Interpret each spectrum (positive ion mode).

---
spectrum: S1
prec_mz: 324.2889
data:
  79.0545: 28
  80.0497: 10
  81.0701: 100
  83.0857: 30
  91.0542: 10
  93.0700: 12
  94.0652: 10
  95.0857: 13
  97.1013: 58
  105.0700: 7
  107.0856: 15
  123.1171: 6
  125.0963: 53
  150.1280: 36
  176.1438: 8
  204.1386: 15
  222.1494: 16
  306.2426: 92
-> Ion C20H38NO2+, likely [M+H]+ of C20H37NO2; structure open. RT 13.3 min.
Assigned peaks: m/z 79.0545 C6H7+; m/z 80.0497 C5H6N+; m/z 81.0701 C6H9+; m/z 83.0857 C6H11+; m/z 91.0542 C7H7+; m/z 93.0700 C7H9+; m/z 94.0652 C6H8N+; m/z 95.0857 C7H11+; m/z 97.1013 C7H13+; m/z 105.0700 C8H9+; m/z 107.0856 C8H11+; m/z 123.1171 C9H15+; m/z 125.0963 C8H13O+; m/z 150.1280 C10H16N+; m/z 176.1438 C12H18N+

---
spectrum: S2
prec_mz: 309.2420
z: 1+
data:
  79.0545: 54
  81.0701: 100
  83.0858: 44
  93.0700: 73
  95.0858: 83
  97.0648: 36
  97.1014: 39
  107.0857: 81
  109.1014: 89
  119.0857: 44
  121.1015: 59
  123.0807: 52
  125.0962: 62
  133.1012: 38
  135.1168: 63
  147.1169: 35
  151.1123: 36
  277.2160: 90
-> Tentatively the lipid MG 16:2 (C19H34O4, [M+H-H2O]+). RT 13.3 min.
Assigned peaks: m/z 79.0545 C6H7+; m/z 81.0701 C6H9+; m/z 83.0858 C6H11+; m/z 93.0700 C7H9+; m/z 95.0858 C7H11+; m/z 97.0648 C6H9O+; m/z 97.1014 C7H13+; m/z 107.0857 C8H11+; m/z 109.1014 C8H13+; m/z 119.0857 C9H11+; m/z 121.1015 C9H13+; m/z 123.0807 C8H11O+; m/z 125.0962 C8H13O+; m/z 133.1012 C10H13+; m/z 135.1168 C10H15+; m/z 147.1169 C11H15+; m/z 151.1123 C10H15O+; m/z 277.2160 C18H29O2+ loss of CH4O

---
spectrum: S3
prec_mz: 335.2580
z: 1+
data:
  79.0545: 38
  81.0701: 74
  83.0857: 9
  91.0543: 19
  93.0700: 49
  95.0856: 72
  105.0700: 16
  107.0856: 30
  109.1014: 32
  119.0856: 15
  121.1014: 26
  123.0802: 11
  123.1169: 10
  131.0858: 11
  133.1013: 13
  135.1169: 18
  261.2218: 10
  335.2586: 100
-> Tentatively the lipid MG 18:3 (C21H36O4, [M+H-H2O]+). RT 13.2 min.
Assigned peaks: m/z 79.0545 C6H7+; m/z 81.0701 C6H9+; m/z 83.0857 C6H11+; m/z 91.0543 C7H7+; m/z 93.0700 C7H9+; m/z 95.0856 C7H11+; m/z 105.0700 C8H9+; m/z 107.0856 C8H11+; m/z 109.1014 C8H13+; m/z 119.0856 C9H11+; m/z 121.1014 C9H13+; m/z 123.0802 C8H11O+; m/z 123.1169 C9H15+; m/z 131.0858 C10H11+; m/z 133.1013 C10H13+; m/z 135.1169 C10H15+; m/z 261.2218 C18H29O+ loss of C3H6O2; m/z 335.2586 precursor

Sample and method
Species: Solanum lycopersicum
Mass spectrometer: Q Exactive
Preparation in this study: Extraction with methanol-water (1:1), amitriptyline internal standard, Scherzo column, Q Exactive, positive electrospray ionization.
Extract: methanol-water (1:1)
Material: Seed
Method: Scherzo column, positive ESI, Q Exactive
Data set: Tomato Endophyte Positive Mode
